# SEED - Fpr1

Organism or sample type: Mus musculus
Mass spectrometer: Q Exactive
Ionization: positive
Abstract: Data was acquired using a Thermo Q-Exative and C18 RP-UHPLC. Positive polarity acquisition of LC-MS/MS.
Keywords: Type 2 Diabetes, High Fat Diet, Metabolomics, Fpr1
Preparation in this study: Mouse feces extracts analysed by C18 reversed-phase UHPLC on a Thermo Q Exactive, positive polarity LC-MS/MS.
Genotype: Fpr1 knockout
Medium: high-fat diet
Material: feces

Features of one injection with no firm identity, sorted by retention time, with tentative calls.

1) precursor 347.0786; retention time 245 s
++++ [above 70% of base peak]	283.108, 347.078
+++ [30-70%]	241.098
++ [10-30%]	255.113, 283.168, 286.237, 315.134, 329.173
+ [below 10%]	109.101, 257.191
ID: Tentative composition C13H16N4NaO4S+. This ion alone may not settle the call. Much of the strong signal is not assigned to this ion.

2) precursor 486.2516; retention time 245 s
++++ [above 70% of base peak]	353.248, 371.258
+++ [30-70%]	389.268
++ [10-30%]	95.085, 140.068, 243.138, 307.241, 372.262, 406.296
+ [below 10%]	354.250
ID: Ion C24H40NO7S+, likely [M+NH4]+ of C24H36O7S; structure open.

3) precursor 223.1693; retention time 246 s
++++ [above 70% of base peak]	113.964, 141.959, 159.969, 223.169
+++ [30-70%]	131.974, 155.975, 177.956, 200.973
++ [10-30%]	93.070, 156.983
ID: The ion is C14H23O2+. This scan alone may not settle the call. Much of the strong signal is not assigned to this ion.

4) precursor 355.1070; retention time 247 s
++++ [above 70% of base peak]	259.119 [C13H15N4O2+ loss of CH4O3S], 305.070 [C13H13N4O3S+ loss of CH6O2]
++ [10-30%]	107.086 [C8H11+], 167.107 [C10H15O2+], 243.087 [C12H11N4O2+], 244.095 [C12H12N4O2+•], 257.103 [C13H13N4O2+ loss of CH6O3S]
+ [below 10%]	159.117 [C12H15+], 306.072, 323.080 [C13H15N4O4S+ loss of CH4O]
ID: Ion C14H19N4O5S+, likely [M+H]+ of C14H18N4O5S; structure open.

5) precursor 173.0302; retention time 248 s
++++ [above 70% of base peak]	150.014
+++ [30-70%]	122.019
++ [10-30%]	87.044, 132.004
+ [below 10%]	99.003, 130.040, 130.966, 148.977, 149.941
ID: Reads as inorganic or metal-containing ion. This scan alone may not settle the call.

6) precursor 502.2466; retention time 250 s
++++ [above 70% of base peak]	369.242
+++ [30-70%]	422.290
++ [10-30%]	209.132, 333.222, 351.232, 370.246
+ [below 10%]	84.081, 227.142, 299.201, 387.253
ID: The ion is C24H40NO8S+.

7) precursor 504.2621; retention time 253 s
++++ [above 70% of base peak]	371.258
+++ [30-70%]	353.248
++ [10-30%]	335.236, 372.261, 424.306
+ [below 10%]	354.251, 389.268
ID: Tentative composition C24H42NO8S+.

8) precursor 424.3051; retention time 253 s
++++ [above 70% of base peak]	371.258 [C24H35O3+ loss of 2 H2O + NH3]
+++ [30-70%]	353.248 [C24H33O2+ loss of H9NO3]
++ [10-30%]	335.237 [C24H31O+ loss of H11NO4], 372.261, 389.269 [C24H37O4+ loss of H2O + NH3]
+ [below 10%]	59.050 [C3H7O+], 213.163 [C16H21+], 300.182 [C15H26NO5+], 325.252 [C23H33O+ loss of CH9NO4], 354.252
ID: Likely 3-Dehydrocholic acid, CC(CCC(=O)O)C1CCC2C3C(O)CC4CC(=O)CCC4(C)C3CC(O)C12C or a close isomer (C24H38O5, [M+NH4]+). Class: Steroids and steroid derivatives.
Candidates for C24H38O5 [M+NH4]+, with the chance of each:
  3-Dehydrocholic acid, CC(CCC(=O)O)C1CCC2C3C(O)CC4CC(=O)CCC4(C)C3CC(O)C12C, p=0.31
  6alpha,7alpha-Dihydroxy-3-oxo-5beta-cholan-24-oic Acid, CC(CCC(=O)O)C1CCC2C3C(O)C(O)C4CC(=O)CCC4(C)C3CCC12C, p=0.06
  6beta,12alpha-Dihydroxy-3-oxo-5beta-cholan-24-oic Acid, CC(CCC(=O)O)C1CCC2C3CC(O)C4CC(=O)CCC4(C)C3CC(O)C12C, p=0.05
  CC(CCC(=O)O)C1CCC2C3CCC4CC(O)CC(=O)C4(C)C3CC(O)C12C, p=0.05
  none of these, p=0.53

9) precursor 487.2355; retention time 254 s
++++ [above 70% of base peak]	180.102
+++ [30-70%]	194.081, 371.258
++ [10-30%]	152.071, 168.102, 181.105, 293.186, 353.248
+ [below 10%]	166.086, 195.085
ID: Tentative composition C24H39O8S+. This scan alone may not settle the call. Much of the strong signal is not assigned to this ion.

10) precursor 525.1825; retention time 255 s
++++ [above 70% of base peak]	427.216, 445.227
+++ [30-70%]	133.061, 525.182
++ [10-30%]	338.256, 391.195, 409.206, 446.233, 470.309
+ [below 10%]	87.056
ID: Losses from the precursor: SO3 to 445.227. Small ions: 87.056 C3H7N2O+.

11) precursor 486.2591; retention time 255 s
++++ [above 70% of base peak]	180.102 [C10H14NO2+]
+++ [30-70%]	194.081 [C10H12NO3+]
++ [10-30%]	152.071 [C8H10NO2+], 168.102 [C9H14NO2+], 293.185 [C16H25N2O3+]
+ [below 10%]	166.086 [C9H12NO2+], 181.106, 305.186 [C17H25N2O3+], 371.259 [C24H35O3+]
ID: Ion C26H36N3O6+, likely [M+H]+ of C26H35N3O6; structure open.
Candidates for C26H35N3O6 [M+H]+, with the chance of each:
  CCC1C(=O)NC(Cc2[nH]c(Cc3[nH]c(C=O)c(C)c3CCC(=O)O)c(CCC(=O)O)c2C)C1C (in silico), p=0.12
  none of these, p=0.88

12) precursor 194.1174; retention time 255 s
++++ [above 70% of base peak]	194.118 [C11H16NO2+ precursor]
+++ [30-70%]	135.044 [C8H7O2+ loss of C3H9N]
++ [10-30%]	58.066 [C3H8N+]
+ [below 10%]	107.049 [C7H7O+ loss of C4H9NO], 111.968, 112.967, 130.977, 136.047
ID: [M]+ of C11H16NO2; best candidate, uncertain: (4-carboxyphenyl)methyl-trimethylazanium, C[N+](C)(C)Cc1ccc(C(=O)O)cc1.
Candidates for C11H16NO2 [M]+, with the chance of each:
  (4-carboxyphenyl)methyl-trimethylazanium, C[N+](C)(C)Cc1ccc(C(=O)O)cc1, p=0.57
  (3-carboxyphenyl)methyl-trimethylazanium, C[N+](C)(C)Cc1cccc(C(=O)O)c1, p=0.06
  none of these, p=0.37

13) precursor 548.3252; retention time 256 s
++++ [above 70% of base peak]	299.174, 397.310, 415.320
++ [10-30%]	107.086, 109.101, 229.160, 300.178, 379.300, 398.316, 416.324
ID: The ion is C27H50NO8S+. This scan alone may not settle the call.

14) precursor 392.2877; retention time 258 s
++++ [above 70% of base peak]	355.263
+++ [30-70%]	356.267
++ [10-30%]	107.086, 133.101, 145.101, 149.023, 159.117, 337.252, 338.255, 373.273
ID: Likely 12-Ketolithocholic acid, CC(CCC(=O)O)C1CCC2C3CCC4CC(O)CCC4(C)C3CC(=O)C12C or a close isomer (C24H38O4, [M+H]+). Class: Steroids and steroid derivatives. The selected precursor is its M+1 isotope peak.

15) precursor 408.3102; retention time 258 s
++++ [above 70% of base peak]	355.263 [C24H35O2+ loss of 2 H2O + NH3]
++ [10-30%]	356.267, 373.274 [C24H37O3+ loss of H2O + NH3]
+ [below 10%]	81.070 [C6H9+], 107.085 [C8H11+], 145.101 [C11H13+], 159.117 [C12H15+], 199.148 [C15H19+], 213.164 [C16H21+], 337.252 [C24H33O+ loss of H9NO3]
ID: [M+NH4]+ of C24H38O4; a weak lead is 7alpha-hydroxy-3-oxo-5beta-cholan-24-oate, CC(CCC(=O)O)C1CCC2C3C(O)CC4CC(=O)CCC4(C)C3CCC12C or something close to it. Class: Steroids and steroid derivatives.
Candidates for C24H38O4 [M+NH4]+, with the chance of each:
  Apocholic acid, CC(CCC(=O)O)C1CCC2=C3CCC4CC(O)CCC4(C)C3CC(O)C21C, p=0.30
  7alpha-hydroxy-3-oxo-5beta-cholan-24-oate, CC(CCC(=O)O)C1CCC2C3C(O)CC4CC(=O)CCC4(C)C3CCC12C, p=0.12
  none of these, p=0.58

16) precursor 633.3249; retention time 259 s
++++ [above 70% of base peak]	329.147
+++ [30-70%]	202.084 [C10H13NNaO2+], 331.162
++ [10-30%]	132.042 [C6H7NNaO+], 204.063 [C9H11NNaO3+], 325.151
+ [below 10%]	148.074 [C7H11NNaO+], 205.070, 206.079 [C9H13NNaO3+], 330.150
ID: Ion C33H46N4NaO7+, likely [M+Na]+ of C33H46N4O7; structure open. This ion alone may not settle the call.

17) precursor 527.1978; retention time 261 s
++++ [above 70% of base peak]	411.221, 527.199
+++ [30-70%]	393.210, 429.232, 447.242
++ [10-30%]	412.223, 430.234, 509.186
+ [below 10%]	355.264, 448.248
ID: Losses from the precursor: H2O to 509.186, SO3 to 447.242.

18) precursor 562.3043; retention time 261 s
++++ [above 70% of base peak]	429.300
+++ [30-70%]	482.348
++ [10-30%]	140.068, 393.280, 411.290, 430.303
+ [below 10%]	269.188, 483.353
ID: The ion is C27H48NO9S+. This scan alone may not settle the call.

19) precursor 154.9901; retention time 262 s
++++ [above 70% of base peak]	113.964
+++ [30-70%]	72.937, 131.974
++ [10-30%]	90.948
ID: Reads as inorganic or metal-containing ion.

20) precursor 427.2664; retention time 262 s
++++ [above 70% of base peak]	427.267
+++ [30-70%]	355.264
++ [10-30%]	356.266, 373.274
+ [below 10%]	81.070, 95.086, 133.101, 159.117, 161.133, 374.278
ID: The ion is C21H40NaO7+. This ion alone may not settle the call.

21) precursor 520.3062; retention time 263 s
++++ [above 70% of base peak]	520.307 [C27H47NNaO5S+ precursor]
++ [10-30%]	456.309 [C26H43NNaO4+ loss of CH4OS]
+ [below 10%]	289.177 [C16H26NaO3+], 357.241 [C21H34NaO3+], 395.106, 457.313
ID: Tentative composition C27H47NNaO5S+.
Candidates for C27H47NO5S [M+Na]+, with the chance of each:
  CC(CCC(=O)NCCS(C)=O)C1CCC2C3C(O)CC4CC(O)CCC4(C)C3CC(O)C12C, p=0.14
  none of these, p=0.86

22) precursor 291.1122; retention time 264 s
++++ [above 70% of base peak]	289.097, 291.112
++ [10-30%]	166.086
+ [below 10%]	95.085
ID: Ranked ion formulas (unconfirmed): C18H15N2O2+, score 0.81; C10H19N4O4S+, score 0.16. Top candidate: [M+H]+ of C18H14N2O2.

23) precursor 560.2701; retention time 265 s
++++ [above 70% of base peak]	75.027 [C3H7S+]
+++ [30-70%]	444.292
++ [10-30%]	140.068, 317.225 [C24H29+], 335.235, 426.282 [C24H42O4S+•], 515.228
+ [below 10%]	92.053 [C3H10NS+], 336.238, 445.297
ID: Tentative composition C27H46NO7S2+.

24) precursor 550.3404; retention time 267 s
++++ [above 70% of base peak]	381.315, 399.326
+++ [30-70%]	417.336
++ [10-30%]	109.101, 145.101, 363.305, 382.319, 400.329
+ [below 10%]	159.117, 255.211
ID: Ion C27H52NO8S+, likely [M+NH4]+ of C27H48O8S; structure open.

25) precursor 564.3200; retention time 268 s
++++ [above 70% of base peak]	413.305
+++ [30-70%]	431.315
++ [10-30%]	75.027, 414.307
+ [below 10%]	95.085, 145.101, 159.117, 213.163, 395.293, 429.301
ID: Ion C27H50NO9S+, likely [M+NH4]+ of C27H46O9S; structure open.

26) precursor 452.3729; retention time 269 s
++++ [above 70% of base peak]	381.315 [C27H41O+ loss of H9NO3]
+++ [30-70%]	399.326 [C27H43O2+ loss of 2 H2O + NH3]
++ [10-30%]	81.070 [C6H9+], 95.085 [C7H11+], 107.086 [C8H11+], 109.101 [C8H13+], 363.304 [C27H39+ loss of H11NO4], 382.320, 417.336 [C27H45O3+ loss of H2O + NH3]
+ [below 10%]	145.101 [C11H13+]
ID: Ion C27H50NO4+, likely [M+NH4]+ of C27H46O4; structure open. Class: Steroids and steroid derivatives.
Candidates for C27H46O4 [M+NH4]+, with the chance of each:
  3alpha,7alpha,12alpha-trihydroxy-5beta-cholestan-26-al, CC(C=O)CCCC(C)C1CCC2C3C(O)CC4CC(O)CCC4(C)C3CC(O)C12C, p=0.12
  5-Cholestene-3beta,7alpha,12alpha,25-tetrol, CC(CCCC(C)(C)O)C1CCC2C3C(O)C=C4CC(O)CCC4(C)C3CC(O)C12C, p=0.04
  CC(CCC(O)C(C)(C)O)C1CCC2C3C(O)CC4CC(=O)CCC4(C)C3CCC12C, p=0.03
  none of these, p=0.81

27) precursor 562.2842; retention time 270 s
++++ [above 70% of base peak]	75.026 [C3H7S+], 428.298
+++ [30-70%]	429.300, 482.347 [C27H48NO6+ loss of OS2]
++ [10-30%]	92.053 [C3H10NS+], 174.095 [C8H16NOS+], 209.132 [C16H17+], 319.242 [C24H31+], 337.252 [C24H33O+], 446.309
ID: Ion C27H48NO7S2+, likely [M+H]+ of C27H47NO7S2; structure open. Class: Steroids and steroid derivatives.
Candidates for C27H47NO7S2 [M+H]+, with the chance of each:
  CSCCNC(=O)CCC(C)C1CCC2C3C(O)CC4CC(OS(=O)(=O)O)CCC4(C)C3CC(O)C12C (in silico), p=0.12
  CSCCNC(=O)CCC(C)C1CCC2C3C(OS(=O)(=O)O)CC4CC(O)CCC4(C)C3CC(O)C12C (in silico), p=0.04
  none of these, p=0.84

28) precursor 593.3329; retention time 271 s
++++ [above 70% of base peak]	344.173 [C19H24N2O4+•]
+++ [30-70%]	343.165 [C19H23N2O4+]
++ [10-30%]	180.102 [C10H14NO2+], 183.029 [C8H7O5+], 285.075 [C16H13O5+], 345.177, 593.336 [C33H45N4O6+ precursor]
+ [below 10%]	140.068, 165.018 [C8H5O4+], 468.247 [C26H34N3O5+]
ID: [M+H]+ of C33H44N4O6; best candidate, uncertain: Urobilinogen, CCC1=C(C)C(Cc2[nH]c(Cc3[nH]c(CC4NC(=O)C(C)=C4CC)c(C)c3CCC(=O)O)c(CCC(=O)O)c2C)NC1=O. Class: Tetrapyrroles and derivatives.
Candidates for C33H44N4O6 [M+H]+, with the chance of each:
  Urobilinogen, CCC1=C(C)C(Cc2[nH]c(Cc3[nH]c(CC4NC(=O)C(C)=C4CC)c(C)c3CCC(=O)O)c(CCC(=O)O)c2C)NC1=O, p=0.57
  CCC=C(C)C(Cc1[nH]c(C=C2N=C(CC3NC(=O)C(C)=C3CC)C(C)=C2CCC(=O)O)c(CCC(=O)O)c1C)NC=O, p=0.05
  none of these, p=0.38

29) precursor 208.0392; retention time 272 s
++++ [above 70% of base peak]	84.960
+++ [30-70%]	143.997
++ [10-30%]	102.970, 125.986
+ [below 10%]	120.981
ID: Likely calcium adduct ion: CaC7H10N3O2+.

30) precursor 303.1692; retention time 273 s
++++ [above 70% of base peak]	243.149 [C15H19N2O+ loss of C2H4O2], 303.169 [C17H23N2O3+ precursor]
++ [10-30%]	166.086 [C9H12NO2+], 244.152
+ [below 10%]	124.076 [C7H10NO+], 148.076 [C9H10NO+], 180.102 [C10H14NO2+], 230.141, 285.159 [C17H21N2O2+ loss of H2O]
ID: [M+H]+ of C17H22N2O3; a weak lead is CCC1=C(C)C(=O)NC1=Cc1[nH]c(C)c(CCC(=O)O)c1C or something close to it. Class: Tetrapyrroles and derivatives.
Candidates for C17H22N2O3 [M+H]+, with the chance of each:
  CCC1=C(C)C(=O)NC1=Cc1[nH]c(C)c(CCC(=O)O)c1C, p=0.29
  CCC1=C(CC)C(=Cc2[nH]cc(CCC(=O)O)c2C)NC1=O, p=0.05
  CCC1=C(C)C(=O)NC1=Cc1cc(C)c(CCCC(=O)O)[nH]1, p=0.04
  none of these, p=0.62

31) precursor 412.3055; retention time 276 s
++++ [above 70% of base peak]	341.248 [C23H33O2+ loss of H9NO3]
+++ [30-70%]	359.258 [C23H35O3+ loss of 2 H2O + NH3]
++ [10-30%]	269.191, 323.235 [C23H31O+ loss of H11NO4], 342.250
+ [below 10%]	95.086 [C7H11+], 107.086 [C8H11+], 159.117 [C12H15+], 213.164 [C16H21+], 281.226 [C21H29+]
ID: [M+NH4]+ of C23H38O5; best candidate, uncertain: Norcholic acid, CC(CC(=O)O)C1CCC2C3C(O)CC4CC(O)CCC4(C)C3CC(O)C12C. Class: Steroids and steroid derivatives.
Candidates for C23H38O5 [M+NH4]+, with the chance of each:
  Norcholic acid, CC(CC(=O)O)C1CCC2C3C(O)CC4CC(O)CCC4(C)C3CC(O)C12C, p=0.52
  CC(CCC(=O)O)C1CCC2C1C(O)CC1C2C(O)CC2CC(O)CCC21C, p=0.08
  CC(CCC(=O)O)C1CCC2C3C(O)CC4CC(O)CCC4C3CC(O)C12C, p=0.05
  Noravicholic acid, CC(CC(=O)O)C1C(O)CC2C3C(O)CC4CC(O)CCC4(C)C3CCC21C, p=0.04
  CC(CCC(=O)O)C1C(O)CC2C1CCC1C2C(O)CC2CC(O)CCC21C, p=0.04
  none of these, p=0.27

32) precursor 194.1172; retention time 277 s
++++ [above 70% of base peak]	194.118 [C11H16NO2+ precursor]
+++ [30-70%]	135.044 [C8H7O2+ loss of C3H9N]
++ [10-30%]	58.066 [C3H8N+]
+ [below 10%]	107.049 [C7H7O+ loss of C4H9NO], 112.967, 135.117 [C10H15+ loss of CHNO2], 136.048
ID: [M]+ of C11H16NO2; best candidate, uncertain: (4-carboxyphenyl)methyl-trimethylazanium, C[N+](C)(C)Cc1ccc(C(=O)O)cc1.
Candidates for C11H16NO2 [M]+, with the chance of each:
  (4-carboxyphenyl)methyl-trimethylazanium, C[N+](C)(C)Cc1ccc(C(=O)O)cc1, p=0.57
  (3-carboxyphenyl)methyl-trimethylazanium, C[N+](C)(C)Cc1cccc(C(=O)O)c1, p=0.06
  none of these, p=0.37

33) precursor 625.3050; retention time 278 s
++++ [above 70% of base peak]	148.076 [C9H10NO+], 150.091 [C9H12NO+]
+++ [30-70%]	166.086 [C9H12NO2+], 273.159 [C16H21N2O2+], 275.175 [C16H23N2O2+], 289.136 [C16H21N2OS+]
++ [10-30%]	164.053 [C9H10NS+], 166.069 [C9H12NS+], 291.172 [C16H23N2O3+], 293.185 [C16H25N2O3+]
ID: Ion C33H45N4O6S+, likely [M+H]+ of C33H44N4O6S; structure open. Class: Tetrapyrroles and derivatives.

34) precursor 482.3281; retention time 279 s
++++ [above 70% of base peak]	75.027 [C3H7S+]
+++ [30-70%]	92.053 [C3H10NS+], 428.297 [C27H42NOS+ loss of 3 H2O], 446.310 [C27H44NO2S+ loss of 2 H2O], 464.282
++ [10-30%]	95.086 [C7H11+], 107.085 [C8H11+], 109.101 [C8H13+], 126.022 [C2H8NO3S+], 411.292 [C24H43O3S+ loss of C3H5NO]
ID: Tentative composition C27H48NO4S+. This scan alone may not settle the call.
Candidates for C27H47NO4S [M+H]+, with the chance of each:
  CSCCNC(=O)CCC(C)C1CCC2C3C(O)CC4CC(O)CCC4(C)C3CC(O)C12C, p=0.21
  CSCCNC(=O)CCC(C)C1CCC2C3C(O)C(O)C4CC(O)CCC4(C)C3CCC12C, p=0.07
  none of these, p=0.72
